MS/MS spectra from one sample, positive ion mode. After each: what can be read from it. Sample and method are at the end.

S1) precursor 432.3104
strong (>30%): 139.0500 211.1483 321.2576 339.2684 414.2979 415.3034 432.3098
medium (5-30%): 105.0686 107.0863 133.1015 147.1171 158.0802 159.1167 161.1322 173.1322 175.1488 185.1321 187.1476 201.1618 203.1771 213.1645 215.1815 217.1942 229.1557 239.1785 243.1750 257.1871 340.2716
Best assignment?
[M+H-H2O]+ of C26H43NO5; best candidate, uncertain: glycodeoxycholic acid, CC(CCC(=O)NCC(=O)O)C1CCC2C3CCC4CC(O)CCC4(C)C3CC(O)C12C. Class: Steroids and steroid derivatives. Estimated probability 0.64. RT 323 s.
Peak formulas, by exact mass: 432.3098 = precursor | 339.2684 = C24H35O+ loss of C2H7NO3 | 321.2576 = C24H33+ | 243.1750 = C17H23O+ | 239.1785 = C18H23+ | 217.1942 = C16H25+ | 213.1645 = C16H21+ | 211.1483 = C16H19+ | 187.1476 = C14H19+ | 185.1321 = C14H17+ | 175.1488 = C13H19+ | 173.1322 = C13H17+ | 161.1322 = C12H17+ | 159.1167 = C12H15+ | 158.0802 = C7H12NO3+ | 147.1171 = C11H15+ | 133.1015 = C10H13+ | 107.0863 = C8H11+
Candidates for C26H43NO5 [M+H-H2O]+, with the chance of each: glycodeoxycholic acid, CC(CCC(=O)NCC(=O)O)C1CCC2C3CCC4CC(O)CCC4(C)C3CC(O)C12C, p=64% | other, p=36%

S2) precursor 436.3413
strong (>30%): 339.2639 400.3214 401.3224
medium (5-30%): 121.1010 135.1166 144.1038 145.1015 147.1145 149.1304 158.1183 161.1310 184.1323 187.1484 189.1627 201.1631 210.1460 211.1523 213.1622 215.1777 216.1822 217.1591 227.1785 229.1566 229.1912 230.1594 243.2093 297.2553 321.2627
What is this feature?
Ion formula probably C26H46NO4+. A better scan would help confirm this. RT 321 s.

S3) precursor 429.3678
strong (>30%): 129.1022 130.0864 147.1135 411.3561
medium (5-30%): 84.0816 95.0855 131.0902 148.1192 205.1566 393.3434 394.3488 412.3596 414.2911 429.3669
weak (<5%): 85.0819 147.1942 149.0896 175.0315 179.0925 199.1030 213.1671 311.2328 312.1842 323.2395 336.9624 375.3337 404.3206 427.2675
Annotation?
[M+H]+ of C24H48N2O4; a weak lead is 6-amino-2-(12-hydroxyoctadecanoylamino)hexanoic acid, CCCCCCC(O)CCCCCCCCCCC(=O)NC(CCCCN)C(=O)O or something close to it. Class: Carboxylic acids and derivatives. A better scan would help confirm this. Estimated probability 0.52. RT 328 s.
Peak formulas, by exact mass: 429.3669 = precursor | 411.3561 = C24H47N2O3+ loss of H2O | 147.1135 = C6H15N2O2+ | 130.0864 = C6H12NO2+ | 129.1022 = C6H13N2O+ | 95.0855 = C7H11+ | 84.0816 = C5H10N+
Candidates for C24H48N2O4 [M+H]+, with the chance of each: 6-amino-2-(12-hydroxyoctadecanoylamino)hexanoic acid, CCCCCCC(O)CCCCCCCCCCC(=O)NC(CCCCN)C(=O)O, p=23% | CCCCCCC(O)CCCCCCCCCCC(=O)NCCCCC(N)C(=O)O (in silico), p=3% | other, p=74%

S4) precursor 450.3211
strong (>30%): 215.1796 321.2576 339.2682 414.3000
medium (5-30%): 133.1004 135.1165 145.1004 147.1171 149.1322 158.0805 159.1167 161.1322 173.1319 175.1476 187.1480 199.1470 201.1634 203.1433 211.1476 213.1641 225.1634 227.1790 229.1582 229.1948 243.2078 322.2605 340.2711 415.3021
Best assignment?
[M+H]+ of C26H43NO5, probably Glycoursodeoxycholic acid, CC(CCC(=O)NCC(=O)O)C1CCC2C3C(O)CC4CC(O)CCC4(C)C3CCC12C. Class: Steroids and steroid derivatives. Estimated probability 0.82. RT 323 s.
Peak formulas, by exact mass: 414.3000 = C26H40NO3+ loss of 2 H2O | 339.2682 = C24H35O+ | 321.2576 = C24H33+ | 229.1948 = C17H25+ | 229.1582 = C16H21O+ | 227.1790 = C17H23+ | 225.1634 = C17H21+ | 215.1796 = C16H23+ | 213.1641 = C16H21+ | 211.1476 = C16H19+ | 203.1433 = C14H19O+ | 201.1634 = C15H21+ | 187.1480 = C14H19+ | 175.1476 = C13H19+ | 173.1319 = C13H17+ | 161.1322 = C12H17+ | 159.1167 = C12H15+ | 158.0805 = C7H12NO3+ (piece *C(C)CCC(=O)NCC(=O)O) | 149.1322 = C11H17+ | 147.1171 = C11H15+ | 145.1004 = C11H13+ | 135.1165 = C10H15+ | 133.1004 = C10H13+
Candidates for C26H43NO5 [M+H]+, with the chance of each: Glycoursodeoxycholic acid, CC(CCC(=O)NCC(=O)O)C1CCC2C3C(O)CC4CC(O)CCC4(C)C3CCC12C, p=82% | glycodeoxycholic acid, CC(CCC(=O)NCC(=O)O)C1CCC2C3CCC4CC(O)CCC4(C)C3CC(O)C12C, p=3% | other, p=15%

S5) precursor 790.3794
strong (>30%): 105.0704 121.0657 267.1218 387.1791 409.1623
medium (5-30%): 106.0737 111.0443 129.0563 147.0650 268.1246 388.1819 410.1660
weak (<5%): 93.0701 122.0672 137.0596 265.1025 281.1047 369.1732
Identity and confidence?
Ion formula probably C44H56NO12+. This ion alone may not settle the call. Estimated probability 0.65. RT 317 s.
Peak formulas, by exact mass: 387.1791 = C22H27O6+ | 267.1218 = C14H19O5+ | 147.0650 = C6H11O4+ | 137.0596 = C8H9O2+ | 129.0563 = C9H7N+• | 121.0657 = C8H9O+ | 111.0443 = C6H7O2+ | 105.0704 = C8H9+ | 93.0701 = C7H9+

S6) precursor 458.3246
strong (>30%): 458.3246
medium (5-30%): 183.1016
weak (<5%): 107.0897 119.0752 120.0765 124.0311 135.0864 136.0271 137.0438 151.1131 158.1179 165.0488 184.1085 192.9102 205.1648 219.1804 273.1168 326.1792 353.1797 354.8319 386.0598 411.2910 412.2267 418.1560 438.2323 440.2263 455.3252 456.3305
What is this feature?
Ion formula probably C26H45NNaO4+. This ion alone may not settle the call. Estimated probability 0.89. RT 321 s.
Peak formulas, by exact mass: 458.3246 = precursor | 183.1016 = C10H15O3+ | 158.1179 = C8H16NO2+

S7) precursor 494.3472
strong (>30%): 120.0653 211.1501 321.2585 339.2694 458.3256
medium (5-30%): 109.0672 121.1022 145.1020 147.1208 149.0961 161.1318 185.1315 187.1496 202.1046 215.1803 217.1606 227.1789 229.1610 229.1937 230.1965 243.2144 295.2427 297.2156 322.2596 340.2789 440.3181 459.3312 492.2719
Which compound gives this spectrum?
Ion formula probably C28H48NO6+. A better scan would help confirm this. RT 322 s.

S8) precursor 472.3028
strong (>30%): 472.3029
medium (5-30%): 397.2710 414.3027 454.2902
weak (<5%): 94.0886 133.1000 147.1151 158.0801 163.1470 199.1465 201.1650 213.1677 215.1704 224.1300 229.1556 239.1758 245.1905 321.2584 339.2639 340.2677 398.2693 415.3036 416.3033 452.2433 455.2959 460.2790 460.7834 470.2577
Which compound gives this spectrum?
Composition C26H43NNaO5+; not identified further. This ion alone may not settle the call. RT 324 s.

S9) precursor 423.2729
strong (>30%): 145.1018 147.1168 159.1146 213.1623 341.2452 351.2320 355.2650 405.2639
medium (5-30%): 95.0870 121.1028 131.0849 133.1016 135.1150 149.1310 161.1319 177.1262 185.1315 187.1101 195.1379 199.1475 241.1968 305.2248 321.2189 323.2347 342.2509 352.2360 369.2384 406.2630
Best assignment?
Composition C24H39O6+; not identified further. A better scan would help confirm this. RT 307 s.

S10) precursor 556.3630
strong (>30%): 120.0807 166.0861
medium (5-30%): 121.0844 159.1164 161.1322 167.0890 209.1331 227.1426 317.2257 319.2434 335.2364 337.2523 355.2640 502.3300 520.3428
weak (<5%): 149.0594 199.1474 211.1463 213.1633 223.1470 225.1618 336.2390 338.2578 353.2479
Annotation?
[M+H]+ of C33H49NO6, probably Phe-CA, CC(CCC(=O)NC(Cc1ccccc1)C(=O)O)C1CCC2C3C(O)CC4CC(O)CCC4(C)C3CC(O)C12C. Class: Steroids and steroid derivatives. Estimated probability 0.77. RT 318 s.
Peak formulas, by exact mass: 520.3428 = C33H46NO4+ loss of 2 H2O | 502.3300 = C33H44NO3+ loss of 3 H2O | 355.2640 = C24H35O2+ | 353.2479 = C24H33O2+ | 337.2523 = C24H33O+ | 335.2364 = C24H31O+ | 317.2257 = C24H29+ | 227.1426 = C16H19O+ | 213.1633 = C16H21+ | 209.1331 = C16H17+ | 166.0861 = C9H12NO2+ (piece *NC(Cc1ccccc1)C(=O)O) | 161.1322 = C12H17+ | 159.1164 = C12H15+ | 120.0807 = C8H10N+ phenylalanine immonium
Candidates for C33H49NO6 [M+H]+, with the chance of each: Phe-CA, CC(CCC(=O)NC(Cc1ccccc1)C(=O)O)C1CCC2C3C(O)CC4CC(O)CCC4(C)C3CC(O)C12C, p=77% | other, p=23%

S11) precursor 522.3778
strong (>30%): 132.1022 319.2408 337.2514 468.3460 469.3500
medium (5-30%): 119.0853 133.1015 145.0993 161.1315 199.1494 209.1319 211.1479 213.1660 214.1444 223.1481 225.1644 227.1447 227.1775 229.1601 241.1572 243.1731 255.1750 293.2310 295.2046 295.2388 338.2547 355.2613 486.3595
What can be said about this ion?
Composition C30H52NO6+; not identified further. RT 329 s.

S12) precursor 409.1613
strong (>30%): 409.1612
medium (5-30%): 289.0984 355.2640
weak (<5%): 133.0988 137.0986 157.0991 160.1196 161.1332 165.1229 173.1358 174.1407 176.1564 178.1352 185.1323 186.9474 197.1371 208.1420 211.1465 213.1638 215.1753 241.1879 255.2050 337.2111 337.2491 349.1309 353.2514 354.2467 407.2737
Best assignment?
Ion formula probably C22H26NaO6+. RT 328 s.

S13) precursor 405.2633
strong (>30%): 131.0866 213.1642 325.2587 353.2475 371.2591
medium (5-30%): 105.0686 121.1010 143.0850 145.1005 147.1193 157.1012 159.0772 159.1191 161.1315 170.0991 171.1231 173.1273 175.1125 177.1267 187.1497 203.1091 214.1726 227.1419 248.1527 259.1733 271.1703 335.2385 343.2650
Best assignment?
Composition C24H37O5+; not identified further. RT 307 s.

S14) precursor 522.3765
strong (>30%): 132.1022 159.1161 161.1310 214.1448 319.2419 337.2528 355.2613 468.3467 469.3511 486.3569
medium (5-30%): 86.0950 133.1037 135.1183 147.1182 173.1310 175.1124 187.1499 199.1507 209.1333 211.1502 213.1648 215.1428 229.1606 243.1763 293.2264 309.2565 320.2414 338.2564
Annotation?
Composition C30H52NO6+; not identified further. A better scan would help confirm this. RT 305 s.

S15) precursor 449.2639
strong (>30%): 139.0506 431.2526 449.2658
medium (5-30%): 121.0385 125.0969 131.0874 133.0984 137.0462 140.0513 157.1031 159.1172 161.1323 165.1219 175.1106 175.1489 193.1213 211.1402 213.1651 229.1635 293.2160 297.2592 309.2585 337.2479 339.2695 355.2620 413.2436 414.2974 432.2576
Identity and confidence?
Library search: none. No formula scored well. Precursor loses H2O to 431.2526. Fragments with one fitting formula: 161.1323 C12H17+, 159.1172 C12H15+, 139.0506 C6H7N2O2+. RT 304 s.

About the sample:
Organism or sample type: Mus musculus
Acquired on: impact
Study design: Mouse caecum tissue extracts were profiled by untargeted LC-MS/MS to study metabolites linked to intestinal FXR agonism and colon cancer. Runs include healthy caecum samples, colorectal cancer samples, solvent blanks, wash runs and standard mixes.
Material: caecum tissue
Method: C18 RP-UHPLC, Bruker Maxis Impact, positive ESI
Health: healthy
Extract: methanol-water (1:1)
Dataset: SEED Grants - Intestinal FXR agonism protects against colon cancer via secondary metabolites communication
